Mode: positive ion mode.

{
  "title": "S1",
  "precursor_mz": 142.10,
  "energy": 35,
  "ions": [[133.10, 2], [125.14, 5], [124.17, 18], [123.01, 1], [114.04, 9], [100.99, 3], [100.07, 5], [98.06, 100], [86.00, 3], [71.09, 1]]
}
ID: Tentative composition C6H12N3O+. This scan alone may not settle the call. It comes off at 778 s.

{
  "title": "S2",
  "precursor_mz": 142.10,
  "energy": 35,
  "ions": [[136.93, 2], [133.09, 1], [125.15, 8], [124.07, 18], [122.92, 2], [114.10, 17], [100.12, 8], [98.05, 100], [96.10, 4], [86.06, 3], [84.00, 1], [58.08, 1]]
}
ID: Tentative composition C6H12N3O+. This scan alone may not settle the call. It comes off at 779 s.

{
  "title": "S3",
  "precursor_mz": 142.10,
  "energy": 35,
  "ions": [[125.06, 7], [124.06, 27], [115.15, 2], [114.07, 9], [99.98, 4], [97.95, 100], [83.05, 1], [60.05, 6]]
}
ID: Tentative composition C6H12N3O+. This scan alone may not settle the call. It comes off at 781 s.

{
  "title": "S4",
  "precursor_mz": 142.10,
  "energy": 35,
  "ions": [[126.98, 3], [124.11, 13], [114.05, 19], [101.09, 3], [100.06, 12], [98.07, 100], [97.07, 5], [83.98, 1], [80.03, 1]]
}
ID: Tentative composition C6H12N3O+. This scan alone may not settle the call. It comes off at 783 s.

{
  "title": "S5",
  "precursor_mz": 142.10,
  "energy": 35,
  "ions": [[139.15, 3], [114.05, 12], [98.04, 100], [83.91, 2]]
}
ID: Tentative composition C6H12N3O+. This scan alone may not settle the call. It comes off at 785 s.

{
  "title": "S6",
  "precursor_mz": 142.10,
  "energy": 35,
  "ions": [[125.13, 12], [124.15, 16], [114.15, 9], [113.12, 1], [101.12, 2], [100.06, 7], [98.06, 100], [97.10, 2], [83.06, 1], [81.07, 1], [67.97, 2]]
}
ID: Tentative composition C6H12N3O+. This scan alone may not settle the call. It comes off at 787 s.

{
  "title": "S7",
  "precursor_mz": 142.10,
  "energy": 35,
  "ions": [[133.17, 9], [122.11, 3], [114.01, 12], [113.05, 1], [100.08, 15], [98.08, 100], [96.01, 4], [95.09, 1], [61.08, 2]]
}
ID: Composition C6H12N3O+; not identified further. This scan alone may not settle the call. It comes off at 791 s.

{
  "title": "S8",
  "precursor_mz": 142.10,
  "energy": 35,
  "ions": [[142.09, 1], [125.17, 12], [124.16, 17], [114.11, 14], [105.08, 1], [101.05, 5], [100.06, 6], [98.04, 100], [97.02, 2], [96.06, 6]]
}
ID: Tentative composition C6H12N3O+. This scan alone may not settle the call. It comes off at 792 s.

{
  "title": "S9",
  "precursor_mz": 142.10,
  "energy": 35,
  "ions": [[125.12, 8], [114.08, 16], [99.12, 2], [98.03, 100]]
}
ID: Tentative composition C6H12N3O+. The spectrum may be mixed. It comes off at 795 s.

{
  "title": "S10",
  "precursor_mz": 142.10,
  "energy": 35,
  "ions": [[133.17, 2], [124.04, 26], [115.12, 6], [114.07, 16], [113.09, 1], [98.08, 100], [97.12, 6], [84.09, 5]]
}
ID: Composition C6H12N3O+; not identified further. This scan alone may not settle the call. It comes off at 797 s.

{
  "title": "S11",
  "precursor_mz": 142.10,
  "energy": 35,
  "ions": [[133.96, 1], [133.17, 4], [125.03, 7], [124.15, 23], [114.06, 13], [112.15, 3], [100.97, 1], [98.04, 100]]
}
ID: Composition C6H12N3O+; not identified further. This scan alone may not settle the call. It comes off at 799 s.

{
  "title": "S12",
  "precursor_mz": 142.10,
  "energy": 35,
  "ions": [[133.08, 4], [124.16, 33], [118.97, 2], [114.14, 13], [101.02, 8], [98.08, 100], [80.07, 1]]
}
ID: Composition C6H12N3O+; not identified further. This scan alone may not settle the call. It comes off at 800 s.

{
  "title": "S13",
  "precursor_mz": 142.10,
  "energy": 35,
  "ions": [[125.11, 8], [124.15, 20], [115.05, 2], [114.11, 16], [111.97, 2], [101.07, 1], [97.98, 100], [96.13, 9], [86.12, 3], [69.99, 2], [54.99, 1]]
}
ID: Composition C6H12N3O+; not identified further. This scan alone may not settle the call. It comes off at 802 s.

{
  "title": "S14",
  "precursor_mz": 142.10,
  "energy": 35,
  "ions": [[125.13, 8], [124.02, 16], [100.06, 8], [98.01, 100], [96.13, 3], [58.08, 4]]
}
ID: Tentative composition C6H12N3O+. This scan alone may not settle the call. It comes off at 805 s.

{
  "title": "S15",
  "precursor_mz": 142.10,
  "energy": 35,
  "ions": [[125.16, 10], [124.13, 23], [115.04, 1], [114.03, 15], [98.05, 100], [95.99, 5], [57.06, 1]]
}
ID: Tentative composition C6H12N3O+. This scan alone may not settle the call. It comes off at 806 s.

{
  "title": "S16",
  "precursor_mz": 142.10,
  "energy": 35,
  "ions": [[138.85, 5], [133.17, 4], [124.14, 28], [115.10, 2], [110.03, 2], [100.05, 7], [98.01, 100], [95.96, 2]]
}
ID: Tentative composition C6H12N3O+. This scan alone may not settle the call. It comes off at 808 s.

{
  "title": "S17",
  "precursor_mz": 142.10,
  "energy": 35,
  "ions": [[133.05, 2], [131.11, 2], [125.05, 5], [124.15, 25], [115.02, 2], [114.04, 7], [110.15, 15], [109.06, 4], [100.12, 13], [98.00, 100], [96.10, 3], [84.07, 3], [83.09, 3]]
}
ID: Tentative composition C6H12N3O+. This scan alone may not settle the call. It comes off at 811 s.

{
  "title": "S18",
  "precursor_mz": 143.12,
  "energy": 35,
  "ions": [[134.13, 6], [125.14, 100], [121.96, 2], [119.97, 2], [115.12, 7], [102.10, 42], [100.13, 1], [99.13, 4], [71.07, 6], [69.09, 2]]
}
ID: Tentative composition C7H15N2O+. It comes off at 812 s.

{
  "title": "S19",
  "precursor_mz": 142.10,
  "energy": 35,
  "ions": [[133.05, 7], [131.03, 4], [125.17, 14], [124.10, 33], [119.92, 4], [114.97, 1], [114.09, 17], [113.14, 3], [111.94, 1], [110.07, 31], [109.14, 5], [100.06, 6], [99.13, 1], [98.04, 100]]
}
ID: Tentative composition C6H12N3O+. This scan alone may not settle the call. It comes off at 813 s.

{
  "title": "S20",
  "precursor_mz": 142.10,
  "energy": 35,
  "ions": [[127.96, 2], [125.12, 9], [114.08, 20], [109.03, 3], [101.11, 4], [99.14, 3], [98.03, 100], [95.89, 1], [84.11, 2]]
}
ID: Tentative composition C6H12N3O+. This scan alone may not settle the call. It comes off at 817 s.

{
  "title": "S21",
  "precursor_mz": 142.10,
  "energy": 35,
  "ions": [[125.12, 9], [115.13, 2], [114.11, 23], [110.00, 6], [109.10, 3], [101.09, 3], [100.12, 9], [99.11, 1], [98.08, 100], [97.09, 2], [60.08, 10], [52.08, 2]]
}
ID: Composition C6H12N3O+; not identified further. This scan alone may not settle the call. It comes off at 819 s.

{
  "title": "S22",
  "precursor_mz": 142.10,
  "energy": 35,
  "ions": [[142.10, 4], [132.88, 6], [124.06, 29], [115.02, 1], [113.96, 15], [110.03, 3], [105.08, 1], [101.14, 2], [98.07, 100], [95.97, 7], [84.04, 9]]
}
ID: Tentative composition C6H12N3O+. This scan alone may not settle the call. It comes off at 821 s.

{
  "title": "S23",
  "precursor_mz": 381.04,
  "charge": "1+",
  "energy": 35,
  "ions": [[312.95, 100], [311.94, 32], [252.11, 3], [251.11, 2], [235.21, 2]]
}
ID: Reads as inorganic or metal-containing ion. It comes off at 822 s.

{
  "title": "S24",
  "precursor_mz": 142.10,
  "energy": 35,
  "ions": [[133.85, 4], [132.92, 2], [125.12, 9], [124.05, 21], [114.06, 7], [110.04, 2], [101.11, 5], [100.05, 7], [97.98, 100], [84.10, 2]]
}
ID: Composition C6H12N3O+; not identified further. This scan alone may not settle the call. It comes off at 823 s.

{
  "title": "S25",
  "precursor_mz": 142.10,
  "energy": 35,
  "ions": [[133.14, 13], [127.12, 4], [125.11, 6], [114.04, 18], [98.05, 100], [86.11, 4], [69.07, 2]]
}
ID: Composition C6H12N3O+; not identified further. This scan alone may not settle the call. It comes off at 826 s.

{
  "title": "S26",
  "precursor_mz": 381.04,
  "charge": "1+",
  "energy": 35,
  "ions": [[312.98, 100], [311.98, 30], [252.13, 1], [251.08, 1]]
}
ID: Reads as inorganic or metal-containing ion. It comes off at 826 s.

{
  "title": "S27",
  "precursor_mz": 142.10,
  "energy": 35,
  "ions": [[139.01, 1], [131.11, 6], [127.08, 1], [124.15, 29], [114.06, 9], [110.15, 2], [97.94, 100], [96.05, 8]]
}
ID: Composition C6H12N3O+; not identified further. This scan alone may not settle the call. It comes off at 828 s.

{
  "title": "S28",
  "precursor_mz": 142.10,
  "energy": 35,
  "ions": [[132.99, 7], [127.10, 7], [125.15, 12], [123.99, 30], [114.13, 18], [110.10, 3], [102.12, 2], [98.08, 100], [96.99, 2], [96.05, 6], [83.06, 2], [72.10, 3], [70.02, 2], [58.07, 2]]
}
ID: Composition C6H12N3O+; not identified further. This scan alone may not settle the call. It comes off at 829 s.

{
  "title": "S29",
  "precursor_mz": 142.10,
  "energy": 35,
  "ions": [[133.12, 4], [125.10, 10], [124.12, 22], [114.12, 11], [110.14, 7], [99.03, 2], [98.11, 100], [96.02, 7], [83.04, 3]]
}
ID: Composition C6H12N3O+; not identified further. This scan alone may not settle the call. It comes off at 831 s.

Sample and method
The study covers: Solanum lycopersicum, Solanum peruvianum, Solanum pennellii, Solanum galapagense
Instrument: LTQ-FT (Thermo Fisher Scientific)
Run details: cultivar: LA0372; tissue: fruit; organism: Solanum peruvianum
Project: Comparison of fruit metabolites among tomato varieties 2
